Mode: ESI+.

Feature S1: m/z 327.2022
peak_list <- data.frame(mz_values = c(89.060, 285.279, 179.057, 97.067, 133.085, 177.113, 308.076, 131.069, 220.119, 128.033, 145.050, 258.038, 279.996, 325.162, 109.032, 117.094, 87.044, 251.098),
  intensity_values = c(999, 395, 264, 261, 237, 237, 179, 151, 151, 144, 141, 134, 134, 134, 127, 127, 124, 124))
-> Ion formula probably C14H31O8+. This scan alone may not settle the call. Much of the strong signal is not assigned to this ion. Retention 47 s.

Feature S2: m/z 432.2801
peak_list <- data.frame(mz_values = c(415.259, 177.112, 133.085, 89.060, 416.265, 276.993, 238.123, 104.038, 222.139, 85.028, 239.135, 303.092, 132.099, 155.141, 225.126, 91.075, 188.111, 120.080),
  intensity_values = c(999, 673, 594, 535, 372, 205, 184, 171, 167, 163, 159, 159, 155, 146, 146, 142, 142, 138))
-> Ion formula probably C18H42NO10+. This scan alone may not settle the call. Retention 47 s.

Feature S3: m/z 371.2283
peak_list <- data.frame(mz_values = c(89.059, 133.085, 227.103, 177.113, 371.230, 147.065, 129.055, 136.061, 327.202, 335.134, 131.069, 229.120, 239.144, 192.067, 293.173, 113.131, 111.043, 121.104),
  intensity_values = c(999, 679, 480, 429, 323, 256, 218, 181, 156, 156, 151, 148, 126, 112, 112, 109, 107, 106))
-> Ion formula C16H35O9+; adduct and structure open. This scan alone may not settle the call. (p = 0.94). Retention 47 s.
Peaks: 371.230: precursor; 147.065: C6H11O4+; 133.085: C6H13O3+; 131.069: C6H11O3+; 129.055: C6H9O3+; 111.043: C6H7O2+; 89.059: C4H9O2+

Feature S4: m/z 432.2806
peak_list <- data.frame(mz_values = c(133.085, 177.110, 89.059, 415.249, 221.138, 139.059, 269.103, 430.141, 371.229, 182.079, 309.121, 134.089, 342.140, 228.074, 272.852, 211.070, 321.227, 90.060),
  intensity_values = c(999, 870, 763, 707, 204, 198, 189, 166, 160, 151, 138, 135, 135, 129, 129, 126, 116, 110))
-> Ion formula probably C18H42NO10+. This scan alone may not settle the call. Retention 47 s.

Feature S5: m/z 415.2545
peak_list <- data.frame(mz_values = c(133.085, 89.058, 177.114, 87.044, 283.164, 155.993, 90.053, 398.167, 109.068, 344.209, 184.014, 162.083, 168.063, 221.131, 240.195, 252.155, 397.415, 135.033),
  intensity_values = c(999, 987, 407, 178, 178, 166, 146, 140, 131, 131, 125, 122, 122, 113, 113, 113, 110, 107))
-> Likely Nonaethylene glycol, OCCOCCOCCOCCOCCOCCOCCOCCOCCO (C18H38O10, [M+H]+). Retention 47 s.

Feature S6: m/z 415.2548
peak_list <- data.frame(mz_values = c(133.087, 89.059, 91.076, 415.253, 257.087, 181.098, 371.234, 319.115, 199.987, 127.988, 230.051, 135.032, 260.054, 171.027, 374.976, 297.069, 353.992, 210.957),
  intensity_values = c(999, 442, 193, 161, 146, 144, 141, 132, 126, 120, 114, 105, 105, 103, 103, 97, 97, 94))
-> Ion formula C18H39O10+; adduct and structure open. This scan alone may not settle the call. Retention 48 s.

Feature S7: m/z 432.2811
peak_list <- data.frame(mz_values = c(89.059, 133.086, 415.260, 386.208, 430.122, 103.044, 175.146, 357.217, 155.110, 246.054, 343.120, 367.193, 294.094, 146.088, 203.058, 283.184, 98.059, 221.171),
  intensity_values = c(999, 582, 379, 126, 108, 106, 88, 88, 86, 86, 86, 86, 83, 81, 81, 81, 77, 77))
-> Ion formula probably C18H42NO10+. This scan alone may not settle the call. (p = 0.80). Retention 48 s.
Peaks: 133.086: C6H13O3+; 98.059: C5H8NO+; 89.059: C4H9O2+

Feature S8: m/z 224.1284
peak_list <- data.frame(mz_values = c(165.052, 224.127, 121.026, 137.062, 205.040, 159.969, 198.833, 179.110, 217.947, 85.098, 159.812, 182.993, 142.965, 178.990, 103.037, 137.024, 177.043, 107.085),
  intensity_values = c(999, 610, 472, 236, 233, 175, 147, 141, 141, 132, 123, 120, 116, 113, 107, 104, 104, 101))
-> Ion formula probably C12H18NO3+. Much of the strong signal is not assigned to this ion. Retention 62 s.

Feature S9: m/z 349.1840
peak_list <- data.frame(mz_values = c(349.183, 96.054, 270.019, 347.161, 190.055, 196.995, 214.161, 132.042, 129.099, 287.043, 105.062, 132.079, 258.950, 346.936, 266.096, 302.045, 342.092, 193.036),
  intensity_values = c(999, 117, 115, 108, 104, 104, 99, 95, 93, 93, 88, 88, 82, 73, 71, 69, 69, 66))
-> Ion formula probably C14H30NaO8+. Another ion of the same compound would help confirm this. Retention 65 s.

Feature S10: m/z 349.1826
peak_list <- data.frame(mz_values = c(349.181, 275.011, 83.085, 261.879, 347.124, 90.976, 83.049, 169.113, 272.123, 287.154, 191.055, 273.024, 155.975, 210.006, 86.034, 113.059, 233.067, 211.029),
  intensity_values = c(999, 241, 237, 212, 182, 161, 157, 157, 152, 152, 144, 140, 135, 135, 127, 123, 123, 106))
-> Ion formula C14H30NaO8+; adduct and structure open. Another ion of the same compound would help confirm this. Retention 66 s.

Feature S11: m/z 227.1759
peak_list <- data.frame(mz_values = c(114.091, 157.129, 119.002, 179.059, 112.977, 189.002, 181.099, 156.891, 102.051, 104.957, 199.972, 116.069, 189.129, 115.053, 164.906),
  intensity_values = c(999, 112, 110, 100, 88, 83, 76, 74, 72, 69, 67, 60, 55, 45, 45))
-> Ion formula probably C12H23N2O2+. This scan alone may not settle the call. (p = 0.78). Retention 73 s.
Peaks: 115.053: C9H7+; 114.091: C6H12NO+

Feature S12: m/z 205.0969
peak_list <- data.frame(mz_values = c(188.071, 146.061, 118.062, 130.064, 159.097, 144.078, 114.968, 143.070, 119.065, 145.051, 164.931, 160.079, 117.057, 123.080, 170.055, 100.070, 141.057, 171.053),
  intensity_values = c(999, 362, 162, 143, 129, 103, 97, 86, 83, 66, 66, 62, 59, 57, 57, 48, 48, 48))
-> Ion formula C11H13N2O2+; adduct and structure open. This scan alone may not settle the call. Retention 78 s.

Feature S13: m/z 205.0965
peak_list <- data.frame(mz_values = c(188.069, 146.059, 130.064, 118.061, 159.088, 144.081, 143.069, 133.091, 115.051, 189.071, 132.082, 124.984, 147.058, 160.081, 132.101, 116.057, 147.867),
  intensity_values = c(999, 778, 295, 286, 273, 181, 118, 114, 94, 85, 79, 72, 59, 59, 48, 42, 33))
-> Ion formula probably C11H13N2O2+. This scan alone may not settle the call. Retention 79 s.

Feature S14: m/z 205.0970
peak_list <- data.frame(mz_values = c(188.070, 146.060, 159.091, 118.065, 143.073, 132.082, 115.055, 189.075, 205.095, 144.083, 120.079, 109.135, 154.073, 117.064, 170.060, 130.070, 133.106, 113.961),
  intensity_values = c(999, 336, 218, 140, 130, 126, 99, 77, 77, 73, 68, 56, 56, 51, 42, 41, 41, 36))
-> Likely Tryptophan, NC(Cc1c[nH]c2ccccc12)C(=O)O (C11H12N2O2, [M+H]+). Class: Indoles and derivatives. (p = 0.81). Retention 82 s.
Peaks: 205.095: precursor; 188.070: C11H10NO2+ (loss of NH3); 170.060: C11H8NO+ (loss of H2O + NH3); 159.091: C10H11N2+ tryptophan immonium; 146.060: C9H8NO+ (loss of C2H5NO); 143.073: C10H9N+•; 120.079: C8H10N+ (loss of C3H3NO2); 118.065: C8H8N+ from *c1c[nH]c2ccccc12; 115.055: C9H7+ (loss of C2H6N2O2)
Candidates for C11H12N2O2 [M+H]+, with the chance of each: Tryptophan, NC(Cc1c[nH]c2ccccc12)C(=O)O 0.81; something else 0.19

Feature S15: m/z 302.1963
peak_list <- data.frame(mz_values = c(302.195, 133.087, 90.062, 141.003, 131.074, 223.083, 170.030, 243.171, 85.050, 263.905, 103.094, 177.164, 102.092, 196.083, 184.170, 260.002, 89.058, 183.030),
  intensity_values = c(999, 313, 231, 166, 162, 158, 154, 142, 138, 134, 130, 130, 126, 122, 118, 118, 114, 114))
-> Ion formula probably C15H28NO5+. This scan alone may not settle the call. Retention 86 s.

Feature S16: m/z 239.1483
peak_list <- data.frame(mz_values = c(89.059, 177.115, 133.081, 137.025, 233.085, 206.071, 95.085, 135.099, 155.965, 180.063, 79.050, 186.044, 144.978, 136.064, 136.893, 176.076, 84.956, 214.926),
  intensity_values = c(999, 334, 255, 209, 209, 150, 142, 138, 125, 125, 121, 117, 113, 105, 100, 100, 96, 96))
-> Ion formula C10H23O6+; adduct and structure open. This scan alone may not settle the call. Retention 90 s.

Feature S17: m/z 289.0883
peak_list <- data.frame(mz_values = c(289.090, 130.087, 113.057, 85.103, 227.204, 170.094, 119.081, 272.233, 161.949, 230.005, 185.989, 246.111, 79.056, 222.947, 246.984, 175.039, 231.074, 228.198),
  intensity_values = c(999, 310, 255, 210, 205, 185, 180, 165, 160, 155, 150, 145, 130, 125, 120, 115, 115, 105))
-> Mass differences fit C6H8O6 to 113.057. By mass alone: 119.081 C4H11N2O2+. No formula scored well. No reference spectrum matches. Retention 104 s.

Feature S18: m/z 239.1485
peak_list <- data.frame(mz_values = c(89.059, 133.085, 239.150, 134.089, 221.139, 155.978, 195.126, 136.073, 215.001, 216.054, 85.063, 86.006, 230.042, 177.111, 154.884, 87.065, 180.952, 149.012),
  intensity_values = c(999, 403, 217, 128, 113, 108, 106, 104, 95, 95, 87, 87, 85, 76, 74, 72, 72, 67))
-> Ion formula probably C10H23O6+. (p = 0.55). Retention 107 s.
Peaks: 239.150: precursor; 177.111: C8H17O4+ (loss of C2H6O2); 133.085: C6H13O3+; 89.059: C4H9O2+
Candidates for C10H22O6 [M+H]+, with the chance of each: pentaethylene glycol, OCCOCCOCCOCCOCCO 0.44; something else 0.56

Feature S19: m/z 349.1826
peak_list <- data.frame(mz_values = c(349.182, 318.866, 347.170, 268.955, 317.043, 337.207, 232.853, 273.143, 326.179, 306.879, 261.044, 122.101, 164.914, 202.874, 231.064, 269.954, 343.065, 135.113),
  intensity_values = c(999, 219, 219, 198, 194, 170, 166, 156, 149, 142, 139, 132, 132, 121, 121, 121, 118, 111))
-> Ion formula probably C14H30NaO8+. Another ion of the same compound would help confirm this. Much of the strong signal is not assigned to this ion. Retention 110 s.

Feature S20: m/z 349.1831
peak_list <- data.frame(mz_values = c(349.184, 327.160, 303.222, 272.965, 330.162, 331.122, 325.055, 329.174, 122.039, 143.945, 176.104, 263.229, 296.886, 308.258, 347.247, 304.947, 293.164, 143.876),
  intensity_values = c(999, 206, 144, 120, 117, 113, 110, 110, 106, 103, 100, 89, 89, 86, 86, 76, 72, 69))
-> Ion formula probably C14H30NaO8+. Another ion of the same compound would help confirm this. Retention 111 s.

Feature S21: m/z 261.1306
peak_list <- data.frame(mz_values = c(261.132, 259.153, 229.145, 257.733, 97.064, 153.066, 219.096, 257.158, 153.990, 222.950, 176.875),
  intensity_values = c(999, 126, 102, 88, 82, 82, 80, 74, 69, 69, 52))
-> Ion formula C10H22NaO6+; adduct and structure open. Another ion of the same compound would help confirm this. Retention 115 s.

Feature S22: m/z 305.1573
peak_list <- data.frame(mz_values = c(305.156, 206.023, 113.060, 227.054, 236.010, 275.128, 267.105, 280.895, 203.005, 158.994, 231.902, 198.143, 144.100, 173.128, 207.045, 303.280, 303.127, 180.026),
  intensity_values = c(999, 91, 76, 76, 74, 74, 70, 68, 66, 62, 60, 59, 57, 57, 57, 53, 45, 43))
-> Ion formula probably C12H26NaO7+. Another ion of the same compound would help confirm this. Retention 121 s.

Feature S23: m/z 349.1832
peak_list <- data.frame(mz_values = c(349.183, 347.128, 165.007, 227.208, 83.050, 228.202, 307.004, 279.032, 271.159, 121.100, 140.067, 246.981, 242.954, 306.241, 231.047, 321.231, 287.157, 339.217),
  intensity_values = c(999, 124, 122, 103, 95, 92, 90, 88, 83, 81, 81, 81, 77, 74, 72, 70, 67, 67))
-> Ion formula probably C14H30NaO8+. Another ion of the same compound would help confirm this. Retention 121 s.

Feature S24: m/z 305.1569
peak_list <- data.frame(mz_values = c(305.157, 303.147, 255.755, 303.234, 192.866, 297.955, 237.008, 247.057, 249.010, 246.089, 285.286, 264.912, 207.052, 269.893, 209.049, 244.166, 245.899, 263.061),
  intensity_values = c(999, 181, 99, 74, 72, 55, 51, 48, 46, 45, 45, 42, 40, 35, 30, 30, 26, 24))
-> Ion formula C12H26NaO7+; adduct and structure open. Another ion of the same compound would help confirm this. Retention 122 s.

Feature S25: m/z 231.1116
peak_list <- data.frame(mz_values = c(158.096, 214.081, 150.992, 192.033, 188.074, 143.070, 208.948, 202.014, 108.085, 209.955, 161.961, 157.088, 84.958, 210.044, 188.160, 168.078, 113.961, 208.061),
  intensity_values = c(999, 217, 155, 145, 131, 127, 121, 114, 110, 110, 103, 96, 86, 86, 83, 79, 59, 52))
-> By mass alone: 158.096 C11H12N+. No formula scored well. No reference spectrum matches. Retention 126 s.

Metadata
Sample origin: Homo sapiens
Mass spectrometer: maXis
Extract: 90% ethanol
Material: feces (swab extract)
Project: AMG 500 09202016
MassIVE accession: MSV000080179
